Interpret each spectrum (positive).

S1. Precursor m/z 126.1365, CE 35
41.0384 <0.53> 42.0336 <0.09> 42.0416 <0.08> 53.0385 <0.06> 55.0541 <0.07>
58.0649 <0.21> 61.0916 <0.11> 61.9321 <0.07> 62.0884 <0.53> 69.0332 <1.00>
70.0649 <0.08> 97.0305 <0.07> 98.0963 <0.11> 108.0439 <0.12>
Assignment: No formula scored well. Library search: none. RT 696 s.

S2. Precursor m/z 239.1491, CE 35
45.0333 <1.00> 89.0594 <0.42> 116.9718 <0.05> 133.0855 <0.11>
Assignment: [M+H]+ of C10H22O6; probably pentaethylene glycol, OCCOCCOCCOCCOCCO or a near isomer. Likely class: Organooxygen compounds. RT 696 s.
Ranked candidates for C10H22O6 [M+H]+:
- pentaethylene glycol, OCCOCCOCCOCCOCCO (0.49)
- none of these (0.51)
Annotated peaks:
- 133.0855 C6H13O3+
- 89.0594 C4H9O2+
- 45.0333 C2H5O+

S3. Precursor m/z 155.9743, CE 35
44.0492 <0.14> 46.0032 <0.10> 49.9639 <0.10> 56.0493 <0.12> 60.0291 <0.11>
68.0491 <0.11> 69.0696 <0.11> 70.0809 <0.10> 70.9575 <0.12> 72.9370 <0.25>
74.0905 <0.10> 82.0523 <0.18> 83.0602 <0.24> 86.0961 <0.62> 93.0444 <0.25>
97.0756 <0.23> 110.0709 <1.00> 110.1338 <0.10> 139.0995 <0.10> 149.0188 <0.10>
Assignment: No formula scored well. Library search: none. RT 697 s.

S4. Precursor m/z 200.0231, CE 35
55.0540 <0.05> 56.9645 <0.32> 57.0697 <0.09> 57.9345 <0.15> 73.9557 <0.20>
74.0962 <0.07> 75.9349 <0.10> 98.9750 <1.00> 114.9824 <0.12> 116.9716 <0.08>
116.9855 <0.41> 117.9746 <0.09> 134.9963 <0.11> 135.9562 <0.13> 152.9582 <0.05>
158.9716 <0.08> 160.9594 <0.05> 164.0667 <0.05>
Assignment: Likely inorganic or metal-containing ion. RT 697 s.

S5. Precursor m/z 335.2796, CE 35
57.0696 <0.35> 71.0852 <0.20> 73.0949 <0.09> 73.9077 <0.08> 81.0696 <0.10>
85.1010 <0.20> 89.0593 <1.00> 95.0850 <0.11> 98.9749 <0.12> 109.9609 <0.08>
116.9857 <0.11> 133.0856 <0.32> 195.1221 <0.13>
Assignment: [M+H]+ of C18H38O5; a weak lead is 2-[2-[2-(2-decoxyethoxy)ethoxy]ethoxy]ethanol, CCCCCCCCCCOCCOCCOCCOCCO or something close to it. RT 697 s.
Ranked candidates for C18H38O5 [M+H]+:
- 2-[2-[2-(2-decoxyethoxy)ethoxy]ethoxy]ethanol, CCCCCCCCCCOCCOCCOCCOCCO (0.53)
- none of these (0.47)
Annotated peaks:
- 195.1221 C8H19O5+
- 95.0850 C7H11+
- 85.1010 C6H13+
- 81.0696 C6H9+
- 71.0852 C5H11+
- 57.0696 C4H9+

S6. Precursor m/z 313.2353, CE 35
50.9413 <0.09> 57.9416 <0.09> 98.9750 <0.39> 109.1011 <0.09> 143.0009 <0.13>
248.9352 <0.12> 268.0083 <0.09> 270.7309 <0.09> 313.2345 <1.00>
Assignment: Composition C16H34NaO4+; not identified further. Another ion of the same compound would help confirm this. RT 697 s.

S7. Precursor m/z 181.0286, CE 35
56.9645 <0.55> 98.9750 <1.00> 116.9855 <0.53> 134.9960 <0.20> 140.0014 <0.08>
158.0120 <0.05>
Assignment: Likely inorganic or metal-containing ion. RT 697 s.

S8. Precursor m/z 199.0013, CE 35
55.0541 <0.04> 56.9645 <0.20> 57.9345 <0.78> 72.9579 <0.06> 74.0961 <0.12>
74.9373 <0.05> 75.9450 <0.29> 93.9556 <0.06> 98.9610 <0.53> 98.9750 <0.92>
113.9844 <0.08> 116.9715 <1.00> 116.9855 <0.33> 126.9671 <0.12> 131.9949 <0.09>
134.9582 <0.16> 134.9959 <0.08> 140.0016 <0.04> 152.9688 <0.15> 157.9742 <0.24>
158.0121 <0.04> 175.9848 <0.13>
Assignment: Likely inorganic or metal-containing ion. RT 697 s.

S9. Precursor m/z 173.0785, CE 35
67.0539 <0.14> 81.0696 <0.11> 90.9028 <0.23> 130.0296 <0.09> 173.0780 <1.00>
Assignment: Ion formula probably C6H14NaO4+. This scan alone may not settle the call. RT 698 s.

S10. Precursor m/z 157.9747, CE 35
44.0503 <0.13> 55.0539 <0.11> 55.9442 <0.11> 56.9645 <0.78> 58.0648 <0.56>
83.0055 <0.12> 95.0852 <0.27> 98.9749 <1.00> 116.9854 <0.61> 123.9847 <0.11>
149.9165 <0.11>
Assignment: Likely inorganic or metal-containing ion. The spectrum may be mixed. RT 698 s.

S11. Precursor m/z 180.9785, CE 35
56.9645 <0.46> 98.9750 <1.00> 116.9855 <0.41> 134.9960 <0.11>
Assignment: Likely inorganic or metal-containing ion. The spectrum may be mixed. RT 698 s.

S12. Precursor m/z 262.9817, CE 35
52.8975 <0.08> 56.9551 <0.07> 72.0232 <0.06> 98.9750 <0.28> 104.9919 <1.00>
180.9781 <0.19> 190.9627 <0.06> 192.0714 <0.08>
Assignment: Likely inorganic or metal-containing ion. This scan alone may not settle the call. RT 698 s.

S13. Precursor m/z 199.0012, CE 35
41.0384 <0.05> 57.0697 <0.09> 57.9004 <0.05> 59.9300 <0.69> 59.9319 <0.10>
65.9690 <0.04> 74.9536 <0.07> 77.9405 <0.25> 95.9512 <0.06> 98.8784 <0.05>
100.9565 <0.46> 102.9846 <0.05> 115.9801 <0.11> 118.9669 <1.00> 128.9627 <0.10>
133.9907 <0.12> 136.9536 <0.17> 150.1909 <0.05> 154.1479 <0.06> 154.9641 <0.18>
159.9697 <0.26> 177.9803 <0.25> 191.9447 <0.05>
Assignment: Likely inorganic or metal-containing ion. RT 698 s.

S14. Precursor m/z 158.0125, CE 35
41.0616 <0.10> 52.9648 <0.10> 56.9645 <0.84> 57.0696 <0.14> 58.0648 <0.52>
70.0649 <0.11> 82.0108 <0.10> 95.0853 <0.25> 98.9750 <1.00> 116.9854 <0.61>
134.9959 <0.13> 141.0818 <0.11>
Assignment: Likely inorganic or metal-containing ion. RT 699 s.

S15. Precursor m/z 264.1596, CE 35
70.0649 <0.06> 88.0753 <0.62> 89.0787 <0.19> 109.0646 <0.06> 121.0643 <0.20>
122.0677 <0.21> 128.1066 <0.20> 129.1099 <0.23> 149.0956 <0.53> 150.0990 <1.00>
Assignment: Ion C15H22NO3+, likely [M+H]+ of C15H21NO3; structure open. Much of the strong signal is not assigned to this ion. RT 699 s.

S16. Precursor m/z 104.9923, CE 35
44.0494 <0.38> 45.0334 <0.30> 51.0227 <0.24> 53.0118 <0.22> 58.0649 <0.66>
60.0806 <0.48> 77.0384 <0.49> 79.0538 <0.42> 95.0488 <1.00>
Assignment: No formula scored well. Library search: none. RT 699 s.

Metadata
Sample origin: Homo sapiens
Mass spectrometer: Thermo Orbitrap Fusion Lumos Tribrid
Material: bone marrow serum
Time: day 28 after CAR T infusion
Treatment: CD19 CAR T cell therapy
Method: HILIC positive
Clinical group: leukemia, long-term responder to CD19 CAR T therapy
Sample: outcome: Long-term responders
Data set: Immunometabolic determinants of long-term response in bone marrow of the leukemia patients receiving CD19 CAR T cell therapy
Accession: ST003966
